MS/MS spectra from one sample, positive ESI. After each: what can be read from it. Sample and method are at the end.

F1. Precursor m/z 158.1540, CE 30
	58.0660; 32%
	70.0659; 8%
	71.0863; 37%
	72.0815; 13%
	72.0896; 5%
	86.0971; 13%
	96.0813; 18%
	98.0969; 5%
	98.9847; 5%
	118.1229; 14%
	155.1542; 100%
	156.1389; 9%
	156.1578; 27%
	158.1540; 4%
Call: C9H20NO+; most likely C9H19NO as [M+H]+. No structure assigned. Much of the strong signal is not assigned to this ion. The spectrum may be mixed. Retention time: 5.5 min.

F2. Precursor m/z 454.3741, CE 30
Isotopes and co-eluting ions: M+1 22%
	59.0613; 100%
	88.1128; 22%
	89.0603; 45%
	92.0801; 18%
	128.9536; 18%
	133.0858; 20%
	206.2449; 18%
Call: Small ions: 89.0603 C4H9O2+, 88.1128 C5H14N+. No formula scored well. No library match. Retention time: 5.5 min.

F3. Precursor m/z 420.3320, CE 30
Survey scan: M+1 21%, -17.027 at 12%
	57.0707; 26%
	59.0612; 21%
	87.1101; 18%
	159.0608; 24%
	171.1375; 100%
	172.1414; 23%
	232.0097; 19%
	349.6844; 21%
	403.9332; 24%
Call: Ion formula probably C22H46NO6+. This scan alone may not settle the call. Much of the strong signal is not assigned to this ion. Retention time: 5.5 min.

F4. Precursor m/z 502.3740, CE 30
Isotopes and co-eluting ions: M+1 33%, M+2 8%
	57.0708; 16% = C4H9+
	59.0612; 37%
	71.0863; 37% = C5H11+
	85.1019; 24% = C6H13+
	89.0603; 100%
	121.0650; 51% = C8H9O+
	133.0861; 59%
	147.0806; 13% = C10H11O+
	165.0909; 33% = C10H13O2+
	177.1117; 14%
	209.1170; 13%
	247.2057; 22% = C17H27O+
	291.2310; 30%
	359.2075; 20% = C18H31O7+
Call: Tentatively CCCCCCCCCc1ccc(OCCOCCOCCOCCOCCOCCO)cc1 or a related isomer (C27H48O7, [M+NH4]+). Class: Benzene and substituted derivatives. Confidence 0.51. Retention time: 5.5 min.
Chance of each structure for C27H48O7 [M+NH4]+: CCCCCCC(C)(C)c1ccc(OCCOCCOCCOCCOCCOCCO)cc1, p=0.21; CCCCCCCCCc1ccc(OCCOCCOCCOCCOCCOCCO)cc1, p=0.14; other, p=0.65

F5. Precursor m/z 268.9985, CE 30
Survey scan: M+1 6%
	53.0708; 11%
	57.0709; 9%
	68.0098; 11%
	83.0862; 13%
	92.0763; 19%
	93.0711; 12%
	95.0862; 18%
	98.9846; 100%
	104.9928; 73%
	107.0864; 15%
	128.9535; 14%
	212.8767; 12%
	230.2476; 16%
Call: No formula scored well. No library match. Retention time: 5.5 min.

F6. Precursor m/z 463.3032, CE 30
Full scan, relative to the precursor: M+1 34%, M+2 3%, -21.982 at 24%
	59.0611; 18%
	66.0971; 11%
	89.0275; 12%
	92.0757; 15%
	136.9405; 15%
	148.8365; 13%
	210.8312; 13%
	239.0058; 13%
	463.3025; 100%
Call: Composition C25H44NaO6+; not identified further. Another ion of the same compound would help confirm this. Much of the strong signal is not assigned to this ion. Retention time: 5.6 min.

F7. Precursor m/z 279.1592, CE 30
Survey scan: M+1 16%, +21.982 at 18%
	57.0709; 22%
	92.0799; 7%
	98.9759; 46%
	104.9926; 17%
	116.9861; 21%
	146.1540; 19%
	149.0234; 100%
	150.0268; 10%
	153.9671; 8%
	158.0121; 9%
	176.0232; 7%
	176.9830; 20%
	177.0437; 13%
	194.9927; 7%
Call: Composition C16H23O4+; not identified further. This scan alone may not settle the call. Much of the strong signal is not assigned to this ion. Retention time: 5.6 min.

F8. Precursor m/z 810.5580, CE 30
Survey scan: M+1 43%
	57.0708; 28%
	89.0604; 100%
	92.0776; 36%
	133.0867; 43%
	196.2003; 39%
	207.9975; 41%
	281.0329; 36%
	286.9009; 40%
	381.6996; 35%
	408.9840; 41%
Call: Composition C41H80NO14+; not identified further. This scan alone may not settle the call. Retention time: 5.6 min.

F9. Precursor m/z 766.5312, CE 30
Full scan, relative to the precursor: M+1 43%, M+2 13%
	71.0864; 29% = C5H11+
	79.9727; 21%
	87.0445; 35% = C4H7O2+
	89.0604; 100% = C4H9O2+
	92.0774; 25%
	133.0863; 38% = C6H13O3+
	208.0099; 29% = C5H6NO8+
	230.2478; 28%
	254.9149; 27%
	291.2321; 37% = C19H31O2+
	361.9873; 24%
	365.3906; 31%
Call: Ion formula probably C39H76NO13+. Confidence 0.53. Retention time: 5.7 min.

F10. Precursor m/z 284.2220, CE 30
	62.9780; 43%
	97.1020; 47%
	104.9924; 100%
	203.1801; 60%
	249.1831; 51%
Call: Ion formula probably C16H30NO3+. This spectrum alone may not be enough to confirm it. The spectrum may be mixed. Retention time: 5.8 min.

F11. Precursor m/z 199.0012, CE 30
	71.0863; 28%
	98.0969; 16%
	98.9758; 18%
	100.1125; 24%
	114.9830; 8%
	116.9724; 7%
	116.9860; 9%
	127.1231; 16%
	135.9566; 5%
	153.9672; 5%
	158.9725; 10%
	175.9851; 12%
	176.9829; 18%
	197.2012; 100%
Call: No formula scored well. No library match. The spectrum may be mixed. Retention time: 5.8 min.

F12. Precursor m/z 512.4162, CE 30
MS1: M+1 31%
	50.9123; 5%
	59.0613; 14%
	71.0862; 7% = C5H11+
	87.9698; 6%
	89.0603; 100% = C4H9O2+
	92.0788; 12%
	133.0858; 62% = C6H13O3+
	154.8232; 7%
	177.1119; 15% = C8H17O4+
	327.1997; 10%
Call: C26H58NO8+; most likely C26H54O8 as [M+NH4]+. No structure assigned. This scan alone may not settle the call. Confidence 0.76. Retention time: 5.8 min.
Chance of each structure for C26H54O8 [M+NH4]+: Dodecylheptaglycol, CCCCCCCCCCCCOCCOCCOCCOCCOCCOCCOCCO, p=0.30; CCCCCCOCCOCCOCCOCCOCCOCCOCCOCCCCCC, p=0.09; CCCCCCCOCCOCCOCCOCCOCCOCCOCCOCCCCC, p=0.06; other, p=0.55

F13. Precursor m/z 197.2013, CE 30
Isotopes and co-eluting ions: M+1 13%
	71.0863; 27% = C5H11+
	98.0969; 14% = C6H12N+
	98.9759; 11%
	100.1126; 22% = C6H14N+
	114.9830; 6%
	116.9724; 5%
	116.9861; 5%
	127.1232; 13% = C7H15N2+
	135.9567; 3%
	153.9670; 3%
	158.9725; 7%
	175.9853; 11%
	176.9830; 13%
	197.2013; 100% = precursor
Call: Ion formula probably C12H25N2+. This spectrum alone may not be enough to confirm it. Confidence 0.71. Retention time: 5.9 min.

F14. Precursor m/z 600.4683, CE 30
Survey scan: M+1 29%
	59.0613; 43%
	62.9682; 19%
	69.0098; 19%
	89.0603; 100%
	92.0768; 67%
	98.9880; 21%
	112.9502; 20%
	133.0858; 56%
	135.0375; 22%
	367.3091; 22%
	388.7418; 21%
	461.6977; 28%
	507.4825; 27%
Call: Polidocanol, CCCCCCCCCCCCOCCOCCOCCOCCOCCOCCOCCOCCOCCO or a close isomer (C30H62O10, [M+NH4]+). Much of the strong signal is not assigned to this ion. Retention time: 5.9 min.

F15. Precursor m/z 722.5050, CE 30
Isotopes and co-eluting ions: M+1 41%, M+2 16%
	89.0605; 100% = C4H9O2+
	92.0753; 40%
	92.0802; 23%
	133.0862; 34% = C6H13O3+
	184.0733; 29% = C9H12O4+•
	185.9964; 23%
	459.1446; 24%
Call: Ion formula probably C37H72NO12+. This scan alone may not settle the call. Confidence 0.72. Retention time: 5.9 min.
Chance of each structure for C37H68O12 [M+NH4]+: CCCCCCCCCc1ccc(OCCOCCOCCOCCOCCOCCOCCOCCOCCOCCOCCO)cc1, p=0.26; other, p=0.74

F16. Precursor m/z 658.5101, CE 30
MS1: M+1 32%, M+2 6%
	89.0604; 100% = C4H9O2+
	92.0775; 18%
	133.0860; 51% = C6H13O3+
	177.1118; 14%
	229.8437; 10%
	283.7668; 12%
Call: C33H72NO11+; most likely C33H68O11 as [M+NH4]+. No structure assigned. Confidence 0.76. Retention time: 5.9 min.
Chance of each structure for C33H68O11 [M+NH4]+: C13-Alcohol-10-ethoxylate, CCCCCCCCCCCCCOCCOCCOCCOCCOCCOCCOCCOCCOCCOCCO, p=0.23; CCCCCCCCCCCC(C)OCCOCCOCCOCCOCCOCCOCCOCCOCCOCCO, p=0.20; CC(C)CCCCCCCCCCOCCOCCOCCOCCOCCOCCOCCOCCOCCOCCO, p=0.05; other, p=0.52

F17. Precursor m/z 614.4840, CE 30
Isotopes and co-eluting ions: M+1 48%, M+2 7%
	53.0274; 10%
	59.0613; 11%
	64.9666; 9%
	89.0603; 100% = C4H9O2+
	92.0793; 14%
	133.0858; 48% = C6H13O3+
	136.9399; 12%
	146.1209; 12%
	177.1124; 21% = C8H17O4+
	204.0806; 12%
	223.8859; 14%
	241.2449; 13%
	282.8374; 12%
	284.0547; 12%
Call: Ion formula probably C31H68NO10+. Confidence 0.65. Retention time: 6.0 min.
Chance of each structure for C31H64O10 [M+NH4]+: CCCCCCCCCCCCCOCCOCCOCCOCCOCCOCCOCCOCCOCCO, p=0.17; other, p=0.83

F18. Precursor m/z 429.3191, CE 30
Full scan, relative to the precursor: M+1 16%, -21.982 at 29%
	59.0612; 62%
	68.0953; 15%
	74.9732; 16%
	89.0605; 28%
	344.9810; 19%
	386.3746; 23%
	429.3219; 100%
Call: Ion formula probably C22H46NaO6+. Another ion of the same compound would help confirm this. Much of the strong signal is not assigned to this ion. Retention time: 6.0 min.

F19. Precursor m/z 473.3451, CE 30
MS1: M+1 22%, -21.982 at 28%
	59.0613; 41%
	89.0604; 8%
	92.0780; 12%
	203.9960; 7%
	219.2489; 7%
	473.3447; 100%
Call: Composition C24H50NaO7+; not identified further. Another ion of the same compound would help confirm this. Retention time: 6.0 min.

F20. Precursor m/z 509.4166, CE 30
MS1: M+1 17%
	59.0613; 100% = C2H7N2+
	89.0603; 71%
	133.0866; 38%
	173.0408; 16% = C2H9N2O7+
	188.9030; 17%
	507.3267; 32%
Call: Ion formula probably C26H57N2O7+. Another ion of the same compound would help confirm this. Confidence 0.82. Retention time: 6.0 min.

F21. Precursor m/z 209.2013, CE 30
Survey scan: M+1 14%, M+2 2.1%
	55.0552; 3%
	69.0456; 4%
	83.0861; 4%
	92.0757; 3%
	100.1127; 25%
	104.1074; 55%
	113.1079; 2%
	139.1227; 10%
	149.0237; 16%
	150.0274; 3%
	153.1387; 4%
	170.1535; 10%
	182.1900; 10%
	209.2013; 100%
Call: Ion formula probably C13H25N2+. This spectrum alone may not be enough to confirm it. Retention time: 6.1 min.

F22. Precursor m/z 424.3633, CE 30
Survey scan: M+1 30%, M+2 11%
	59.0612; 57%
	71.0794; 13%
	85.1013; 14% = C6H13+
	88.1128; 21%
	89.0603; 100%
	92.0781; 42%
	92.9117; 14%
	122.0946; 13%
	133.0863; 67%
	239.1488; 41%
Call: Ion formula probably C22H50NO6+. Class: Organooxygen compounds. Confidence 0.82. Retention time: 6.1 min.

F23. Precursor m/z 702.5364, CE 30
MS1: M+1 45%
	58.9700; 12%
	89.0603; 100% = C4H9O2+
	92.0790; 24%
	133.0859; 57% = C6H13O3+
	184.0730; 15% = C9H12O4+•
	264.2451; 15%
	288.7111; 14%
	586.4559; 18%
Call: Ion formula probably C35H76NO12+. Confidence 0.60. Retention time: 6.1 min.
Chance of each structure for C35H72O12 [M+NH4]+: CCCCCCCCCCCCCOCCOCCOCCOCCOCCOCCOCCOCCOCCOCCOCCO, p=0.52; other, p=0.48

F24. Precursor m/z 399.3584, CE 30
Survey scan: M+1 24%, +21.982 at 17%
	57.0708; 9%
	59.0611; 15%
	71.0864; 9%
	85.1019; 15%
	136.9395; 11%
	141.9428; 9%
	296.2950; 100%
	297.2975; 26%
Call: Composition C23H47N2O3+; not identified further. Retention time: 6.1 min.

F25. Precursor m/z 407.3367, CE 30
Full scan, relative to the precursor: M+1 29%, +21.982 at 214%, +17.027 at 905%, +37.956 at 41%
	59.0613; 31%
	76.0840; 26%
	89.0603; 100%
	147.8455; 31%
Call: Tentatively Laureth-5, CCCCCCCCCCCCOCCOCCOCCOCCOCCO or a related isomer (C22H46O6, [M+H]+). Confidence 0.56. Retention time: 6.2 min.
Chance of each structure for C22H46O6 [M+H]+: Laureth-5, CCCCCCCCCCCCOCCOCCOCCOCCOCCO, p=0.33; other, p=0.67

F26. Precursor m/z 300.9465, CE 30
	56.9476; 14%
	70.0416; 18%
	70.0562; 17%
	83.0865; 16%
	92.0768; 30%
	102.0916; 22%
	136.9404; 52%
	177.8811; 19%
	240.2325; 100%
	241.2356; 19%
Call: Reads as salt cluster ion (C4H9O8PNa2K+). This scan alone may not settle the call. Confidence 0.81. The spectrum may be mixed. Retention time: 6.2 min.

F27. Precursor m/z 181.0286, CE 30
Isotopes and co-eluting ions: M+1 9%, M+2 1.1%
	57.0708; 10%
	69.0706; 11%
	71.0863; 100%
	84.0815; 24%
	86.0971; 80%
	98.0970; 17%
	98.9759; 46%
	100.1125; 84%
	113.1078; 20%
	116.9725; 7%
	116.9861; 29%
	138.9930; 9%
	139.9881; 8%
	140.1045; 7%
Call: Small ions: 69.0706 C5H9+. No formula scored well. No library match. Retention time: 6.2 min.

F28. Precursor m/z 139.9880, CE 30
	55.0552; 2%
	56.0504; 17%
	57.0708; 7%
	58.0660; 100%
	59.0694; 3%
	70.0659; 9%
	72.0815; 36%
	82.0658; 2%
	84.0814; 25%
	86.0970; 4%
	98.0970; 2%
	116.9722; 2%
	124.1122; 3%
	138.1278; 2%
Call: No formula scored well. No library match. The spectrum may be mixed. Retention time: 6.2 min.

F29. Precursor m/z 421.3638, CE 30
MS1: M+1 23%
	50.9068; 6%
	57.0709; 7% = C4H9+
	59.0613; 100% = C2H7N2+
	60.0816; 9% = C3H10N+
	60.9811; 5%
	71.0761; 5%
	71.0862; 7% = C5H11+
	89.0601; 12%
	119.0068; 6%
	133.0858; 10%
	171.1374; 32%
	348.1590; 7%
	419.2800; 11%
Call: Ion formula probably C22H49N2O5+. Another ion of the same compound would help confirm this. Confidence 0.69. Retention time: 6.2 min.

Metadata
Organism: Homo sapiens
MS platform: Thermo Q Exactive Orbitrap
Genotype: IFITM3 overexpression
Material: cultured cells
Strain: K562
Run details: group: K562 Oe-IFITM3; chromatography: Reversed phase; ACQUITY UPLC HSS T3 (150 x 2.1mm,1.8um)
Project: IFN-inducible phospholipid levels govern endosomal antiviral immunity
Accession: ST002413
